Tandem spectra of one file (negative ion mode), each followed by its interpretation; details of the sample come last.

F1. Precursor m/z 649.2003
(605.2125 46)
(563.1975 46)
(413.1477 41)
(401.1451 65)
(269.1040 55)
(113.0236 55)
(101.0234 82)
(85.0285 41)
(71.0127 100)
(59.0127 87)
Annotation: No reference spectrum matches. No formula scored well. Precursor loses CO2 to 605.2125. CE 27.5.

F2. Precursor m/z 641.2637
(641.2612 26) C35H37N4O8- precursor
(610.2391 20)
(609.2367 100) C34H33N4O7- (loss of CH4O)
(565.2469 84) C33H33N4O5- (loss of C2H4O3)
(358.1575 21) C22H20N3O2-
(285.1252 63) C16H17N2O3-
(239.1190 20) C15H15N2O-
(213.1033 34) C13H13N2O-
(152.0712 48) C8H10NO2-
(122.0604 37) C7H8NO-
Annotation: [M-H]- of C35H38N4O8; a weak lead is Ep-PxB-6, C=CC1=C(C)C(=Cc2[nH]c(C3c4[nH]c(Cc5[nH]c(C=O)c(C)c5CCO)c(C)c4C(=O)C3C(=O)OC)c(CCC(=O)O)c2C)NC1=O or something close to it. Class: Tetrapyrroles and derivatives. Confidence 0.60. CE 27.5.
Possible structures for C35H38N4O8 [M-H]- (probability): Ep-PxB-6, C=CC1=C(C)C(=Cc2[nH]c(C3c4[nH]c(Cc5[nH]c(C=O)c(C)c5CCO)c(C)c4C(=O)C3C(=O)OC)c(CCC(=O)O)c2C)NC1=O: 27%; other: 73%

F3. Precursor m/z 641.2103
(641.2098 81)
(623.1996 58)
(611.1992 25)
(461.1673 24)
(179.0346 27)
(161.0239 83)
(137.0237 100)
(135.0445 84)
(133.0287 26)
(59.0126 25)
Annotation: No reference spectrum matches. No formula scored well. Precursor loses H2O to 623.1996, CH2O to 611.1992. CE 27.5.

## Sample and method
Species named by the depositors: Michelia maudiae
Mass spectrometer: Q Exactive
Data set: Reference metabolome of Michelia maudiae, several tissues, redundant spectra removed
